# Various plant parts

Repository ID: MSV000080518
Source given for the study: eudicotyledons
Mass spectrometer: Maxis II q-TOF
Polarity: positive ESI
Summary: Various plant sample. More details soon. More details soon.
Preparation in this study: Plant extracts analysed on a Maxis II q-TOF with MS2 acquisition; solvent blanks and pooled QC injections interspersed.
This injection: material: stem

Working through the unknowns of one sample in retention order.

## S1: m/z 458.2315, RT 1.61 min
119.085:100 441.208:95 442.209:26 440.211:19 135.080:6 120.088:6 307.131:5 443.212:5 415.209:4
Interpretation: Ranked ion formulas (unconfirmed): C29H32NO4+ 0.65; C21H36N3O6S+ 0.19. Under C29H32NO4+: assigned ions: 441.208 C29H29O4+, 307.131 C20H19O3+, 135.080 C9H11O+, 119.085 C9H11+.

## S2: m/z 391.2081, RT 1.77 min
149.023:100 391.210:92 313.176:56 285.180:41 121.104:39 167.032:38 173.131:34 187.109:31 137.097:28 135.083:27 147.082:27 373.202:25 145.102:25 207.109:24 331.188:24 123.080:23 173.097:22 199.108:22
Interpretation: Neutral losses: C2H4O2 to 331.188.

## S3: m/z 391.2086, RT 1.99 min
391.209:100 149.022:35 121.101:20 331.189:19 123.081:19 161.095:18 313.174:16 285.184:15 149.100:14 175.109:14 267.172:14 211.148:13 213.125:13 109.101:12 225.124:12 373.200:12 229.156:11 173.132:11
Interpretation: Neutral losses: H2O to 373.200, C2H4O2 to 331.189, C6H10O5 to 229.156, C6H12O6 to 211.148. Ranked ion formulas (unconfirmed): C20H32NaO6+ 0.46.

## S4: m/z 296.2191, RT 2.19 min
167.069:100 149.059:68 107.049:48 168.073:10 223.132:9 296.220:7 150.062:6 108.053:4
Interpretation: Best ion formula, uncertain: C17H30NO3+.
Peaks:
- 107.049 = C7H7O+
- 149.059 = C9H9O2+
- 167.069 = C9H11O3+
- 223.132 = C13H19O3+ (loss of C4H11N)
- 296.220 = precursor

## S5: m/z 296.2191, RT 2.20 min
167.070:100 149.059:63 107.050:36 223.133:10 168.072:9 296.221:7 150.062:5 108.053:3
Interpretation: Best ion formula, uncertain: C17H30NO3+.
Peaks:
- 107.050 = C7H7O+
- 149.059 = C9H9O2+
- 167.070 = C9H11O3+
- 223.133 = C13H19O3+ (loss of C4H11N)
- 296.221 = precursor

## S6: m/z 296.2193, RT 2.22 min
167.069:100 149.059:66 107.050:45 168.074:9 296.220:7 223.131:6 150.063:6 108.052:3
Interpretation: Best ion formula, uncertain: C17H30NO3+.
Peaks:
- 107.050 = C7H7O+
- 149.059 = C9H9O2+
- 167.069 = C9H11O3+
- 223.131 = C13H19O3+ (loss of C4H11N)
- 296.220 = precursor

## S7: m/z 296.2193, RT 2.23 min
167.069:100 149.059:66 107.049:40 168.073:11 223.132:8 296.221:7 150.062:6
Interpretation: Best ion formula, uncertain: C17H30NO3+.
Peaks:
- 107.049 = C7H7O+
- 149.059 = C9H9O2+
- 167.069 = C9H11O3+
- 223.132 = C13H19O3+ (loss of C4H11N)
- 296.221 = precursor

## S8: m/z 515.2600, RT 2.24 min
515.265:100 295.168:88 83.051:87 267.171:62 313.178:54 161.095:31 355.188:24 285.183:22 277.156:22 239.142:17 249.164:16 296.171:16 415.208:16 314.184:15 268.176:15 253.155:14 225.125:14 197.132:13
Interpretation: Best ion formula, uncertain: C29H39O8+. Class: Prenol lipids.
Peaks:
- 83.051 = C5H7O+
- 161.095 = C11H13O+
- 197.132 = C15H17+
- 225.125 = C16H17O+
- 239.142 = C17H19O+
- 249.164 = C19H21+
- 253.155 = C18H21O+
- 267.171 = C19H23O+
- 277.156 = C20H21O+
- 285.183 = C19H25O2+
- 295.168 = C20H23O2+
- 313.178 = C20H25O3+
- 355.188 = C22H27O4+
- 415.208 = C24H31O6+
- 515.265 = precursor

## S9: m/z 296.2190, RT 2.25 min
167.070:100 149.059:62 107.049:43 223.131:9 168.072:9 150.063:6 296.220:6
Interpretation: Best ion formula, uncertain: C17H30NO3+.
Peaks:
- 107.049 = C7H7O+
- 149.059 = C9H9O2+
- 167.070 = C9H11O3+
- 223.131 = C13H19O3+ (loss of C4H11N)
- 296.220 = precursor

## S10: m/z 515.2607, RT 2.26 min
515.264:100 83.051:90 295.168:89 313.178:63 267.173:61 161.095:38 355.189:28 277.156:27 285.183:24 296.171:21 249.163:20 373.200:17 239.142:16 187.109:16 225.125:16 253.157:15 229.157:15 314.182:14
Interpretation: Best ion formula, uncertain: C29H39O8+. Class: Prenol lipids.
Peaks:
- 161.095 = C11H13O+
- 187.109 = C13H15O+
- 225.125 = C16H17O+
- 229.157 = C16H21O+
- 239.142 = C17H19O+
- 249.163 = C19H21+
- 253.157 = C18H21O+
- 267.173 = C19H23O+
- 277.156 = C20H21O+
- 285.183 = C19H25O2+
- 295.168 = C20H23O2+
- 313.178 = C20H25O3+
- 355.189 = C22H27O4+
- 373.200 = C22H29O5+
- 515.264 = precursor

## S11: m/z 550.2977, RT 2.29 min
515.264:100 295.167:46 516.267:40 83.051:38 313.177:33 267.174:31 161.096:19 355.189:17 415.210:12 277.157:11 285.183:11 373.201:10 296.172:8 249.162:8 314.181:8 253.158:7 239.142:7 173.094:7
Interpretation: [M+NH4]+ of C29H40O9; a weak lead is CC=C(C)C(=O)OC1C(C)=CC23OC2(CC(C)C3OC(C)=O)C(=O)C(C)C(OC(C)=O)C2C(C1O)C2(C)C or something close to it. Class: Prenol lipids.
Candidates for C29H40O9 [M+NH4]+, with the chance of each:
- CC=C(C)C(=O)OC1C(C)=CC23OC2(CC(C)C3OC(C)=O)C(=O)C(C)C(OC(C)=O)C2C(C1O)C2(C)C: 12%
- CC=C(C)C(=O)OC1C(O)C(C)=CC23OC2(CC(C)C3OC(C)=O)C(=O)C(C)C(OC(C)=O)C2C1C2(C)C: 6%
- something else: 82%
Peaks:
- 83.051 = C5H7O+
- 161.096 = C11H13O+
- 173.094 = C12H13O+
- 239.142 = C17H19O+
- 249.162 = C19H21+
- 253.158 = C18H21O+
- 267.174 = C19H23O+
- 277.157 = C20H21O+
- 285.183 = C19H25O2+
- 295.167 = C20H23O2+
- 313.177 = C20H25O3+
- 355.189 = C22H27O4+
- 373.201 = C22H29O5+
- 415.210 = C24H31O6+
- 515.264 = C29H39O8+ (loss of H2O + NH3)

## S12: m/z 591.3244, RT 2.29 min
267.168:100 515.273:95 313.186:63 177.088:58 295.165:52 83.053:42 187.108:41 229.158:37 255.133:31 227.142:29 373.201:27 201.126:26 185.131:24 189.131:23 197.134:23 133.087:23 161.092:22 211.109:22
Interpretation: Best ion formula, uncertain: C31H47N2O9+. This ion alone may not settle the call.
Peaks:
- 161.092 = C6H13N2O3+
- 177.088 = C6H13N2O4+
- 185.131 = C14H17+
- 187.108 = C8H15N2O3+
- 197.134 = C15H17+
- 201.126 = C14H17O+
- 227.142 = C16H19O+
- 229.158 = C16H21O+
- 255.133 = C12H19N2O4+
- 267.168 = C14H23N2O3+
- 295.165 = C15H23N2O4+
- 313.186 = C13H29O8+
- 373.201 = C22H29O5+
- 515.273 = C28H39N2O7+ (loss of C3H8O2)

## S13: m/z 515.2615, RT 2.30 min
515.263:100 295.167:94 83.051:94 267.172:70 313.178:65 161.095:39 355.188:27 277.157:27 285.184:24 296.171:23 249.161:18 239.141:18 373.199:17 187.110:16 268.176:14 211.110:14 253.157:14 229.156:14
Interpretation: Best ion formula, uncertain: C29H39O8+. Class: Prenol lipids.
Peaks:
- 161.095 = C11H13O+
- 187.110 = C13H15O+
- 211.110 = C15H15O+
- 229.156 = C16H21O+
- 239.141 = C17H19O+
- 249.161 = C19H21+
- 253.157 = C18H21O+
- 267.172 = C19H23O+
- 277.157 = C20H21O+
- 285.184 = C19H25O2+
- 295.167 = C20H23O2+
- 313.178 = C20H25O3+
- 355.188 = C22H27O4+
- 373.199 = C22H29O5+
- 515.263 = precursor

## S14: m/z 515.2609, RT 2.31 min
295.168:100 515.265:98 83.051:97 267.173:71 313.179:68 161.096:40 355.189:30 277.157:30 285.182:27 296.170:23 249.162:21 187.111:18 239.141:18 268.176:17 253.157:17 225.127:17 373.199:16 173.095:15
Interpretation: Best ion formula, uncertain: C29H39O8+. Class: Prenol lipids.
Peaks:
- 161.096 = C11H13O+
- 173.095 = C12H13O+
- 187.111 = C13H15O+
- 225.127 = C16H17O+
- 239.141 = C17H19O+
- 249.162 = C19H21+
- 253.157 = C18H21O+
- 267.173 = C19H23O+
- 277.157 = C20H21O+
- 285.182 = C19H25O2+
- 295.168 = C20H23O2+
- 313.179 = C20H25O3+
- 355.189 = C22H27O4+
- 373.199 = C22H29O5+
- 515.265 = precursor

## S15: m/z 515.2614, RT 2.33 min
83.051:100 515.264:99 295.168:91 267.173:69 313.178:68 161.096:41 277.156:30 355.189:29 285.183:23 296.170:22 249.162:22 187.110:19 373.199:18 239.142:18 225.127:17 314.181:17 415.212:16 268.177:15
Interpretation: Best ion formula, uncertain: C29H39O8+. Class: Prenol lipids.
Peaks:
- 161.096 = C11H13O+
- 187.110 = C13H15O+
- 225.127 = C16H17O+
- 239.142 = C17H19O+
- 249.162 = C19H21+
- 267.173 = C19H23O+
- 277.156 = C20H21O+
- 285.183 = C19H25O2+
- 295.168 = C20H23O2+
- 313.178 = C20H25O3+
- 355.189 = C22H27O4+
- 373.199 = C22H29O5+
- 415.212 = C24H31O6+
- 515.264 = precursor

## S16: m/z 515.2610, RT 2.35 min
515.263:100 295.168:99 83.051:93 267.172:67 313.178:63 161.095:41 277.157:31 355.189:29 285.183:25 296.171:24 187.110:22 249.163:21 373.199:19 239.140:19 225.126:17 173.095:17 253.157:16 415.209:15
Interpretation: Best ion formula, uncertain: C29H39O8+.
Peaks:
- 161.095 = C11H13O+
- 173.095 = C12H13O+
- 187.110 = C13H15O+
- 225.126 = C16H17O+
- 239.140 = C17H19O+
- 249.163 = C19H21+
- 253.157 = C18H21O+
- 267.172 = C19H23O+
- 277.157 = C20H21O+
- 285.183 = C19H25O2+
- 295.168 = C20H23O2+
- 313.178 = C20H25O3+
- 355.189 = C22H27O4+
- 373.199 = C22H29O5+
- 415.209 = C24H31O6+
- 515.263 = precursor

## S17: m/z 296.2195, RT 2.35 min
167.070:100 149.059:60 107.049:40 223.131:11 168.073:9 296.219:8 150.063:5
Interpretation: Best ion formula, uncertain: C17H30NO3+.
Peaks:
- 107.049 = C7H7O+
- 149.059 = C9H9O2+
- 167.070 = C9H11O3+
- 223.131 = C13H19O3+ (loss of C4H11N)
- 296.219 = precursor

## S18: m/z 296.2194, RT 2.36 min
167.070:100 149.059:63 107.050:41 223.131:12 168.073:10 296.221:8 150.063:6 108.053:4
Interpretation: Best ion formula, uncertain: C17H30NO3+.
Peaks:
- 107.050 = C7H7O+
- 149.059 = C9H9O2+
- 167.070 = C9H11O3+
- 223.131 = C13H19O3+ (loss of C4H11N)
- 296.221 = precursor

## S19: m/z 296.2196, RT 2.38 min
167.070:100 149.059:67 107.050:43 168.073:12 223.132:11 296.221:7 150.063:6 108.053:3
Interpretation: Best ion formula, uncertain: C17H30NO3+.
Peaks:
- 107.050 = C7H7O+
- 149.059 = C9H9O2+
- 167.070 = C9H11O3+
- 223.132 = C13H19O3+ (loss of C4H11N)
- 296.221 = precursor

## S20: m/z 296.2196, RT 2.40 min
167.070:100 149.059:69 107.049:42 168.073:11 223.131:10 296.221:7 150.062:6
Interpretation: Best ion formula, uncertain: C17H30NO3+.
Peaks:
- 107.049 = C7H7O+
- 149.059 = C9H9O2+
- 167.070 = C9H11O3+
- 223.131 = C13H19O3+ (loss of C4H11N)
- 296.221 = precursor

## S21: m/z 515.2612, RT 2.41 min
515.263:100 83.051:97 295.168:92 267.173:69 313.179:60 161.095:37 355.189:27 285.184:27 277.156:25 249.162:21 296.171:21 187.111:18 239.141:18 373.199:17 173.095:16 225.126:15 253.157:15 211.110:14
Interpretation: Best ion formula, uncertain: C29H39O8+. Class: Prenol lipids.
Peaks:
- 161.095 = C11H13O+
- 173.095 = C12H13O+
- 187.111 = C13H15O+
- 211.110 = C15H15O+
- 225.126 = C16H17O+
- 239.141 = C17H19O+
- 249.162 = C19H21+
- 253.157 = C18H21O+
- 267.173 = C19H23O+
- 277.156 = C20H21O+
- 285.184 = C19H25O2+
- 295.168 = C20H23O2+
- 313.179 = C20H25O3+
- 355.189 = C22H27O4+
- 373.199 = C22H29O5+
- 515.263 = precursor

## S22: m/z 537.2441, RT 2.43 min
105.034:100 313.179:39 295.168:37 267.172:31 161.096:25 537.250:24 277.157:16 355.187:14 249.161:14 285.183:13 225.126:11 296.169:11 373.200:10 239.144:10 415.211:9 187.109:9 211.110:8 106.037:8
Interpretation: Best ion formula, uncertain: C29H38NaO8+. This ion alone may not settle the call.
Peaks:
- 105.034 = C7H5O+
- 161.096 = C11H13O+
- 187.109 = C11H16NaO+
- 239.144 = C17H19O+
- 537.250 = precursor

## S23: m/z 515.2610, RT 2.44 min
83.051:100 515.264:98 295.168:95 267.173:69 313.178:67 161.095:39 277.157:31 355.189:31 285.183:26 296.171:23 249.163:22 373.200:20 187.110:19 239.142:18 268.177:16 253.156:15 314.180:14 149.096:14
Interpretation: Best ion formula, uncertain: C29H39O8+. Class: Prenol lipids.
Peaks:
- 149.096 = C10H13O+
- 161.095 = C11H13O+
- 187.110 = C13H15O+
- 239.142 = C17H19O+
- 249.163 = C19H21+
- 253.156 = C18H21O+
- 267.173 = C19H23O+
- 277.157 = C20H21O+
- 285.183 = C19H25O2+
- 295.168 = C20H23O2+
- 313.178 = C20H25O3+
- 355.189 = C22H27O4+
- 373.200 = C22H29O5+
- 515.264 = precursor

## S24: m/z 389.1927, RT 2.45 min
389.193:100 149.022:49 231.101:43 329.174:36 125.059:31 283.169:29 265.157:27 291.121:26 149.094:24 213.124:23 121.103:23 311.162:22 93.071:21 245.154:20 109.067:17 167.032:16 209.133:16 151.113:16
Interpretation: Neutral losses: C2H4O2 to 329.174. Low-mass fragments fit 121.103 C9H13+, 93.071 C7H9+.

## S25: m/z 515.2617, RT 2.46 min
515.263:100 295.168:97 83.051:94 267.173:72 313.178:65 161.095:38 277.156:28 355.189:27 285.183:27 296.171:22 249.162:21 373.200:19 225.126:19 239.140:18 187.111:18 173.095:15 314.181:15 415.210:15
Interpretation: Best ion formula, uncertain: C29H39O8+. Class: Prenol lipids.
Peaks:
- 161.095 = C11H13O+
- 173.095 = C12H13O+
- 187.111 = C13H15O+
- 225.126 = C16H17O+
- 239.140 = C17H19O+
- 249.162 = C19H21+
- 267.173 = C19H23O+
- 277.156 = C20H21O+
- 285.183 = C19H25O2+
- 295.168 = C20H23O2+
- 313.178 = C20H25O3+
- 355.189 = C22H27O4+
- 373.200 = C22H29O5+
- 415.210 = C24H31O6+
- 515.263 = precursor
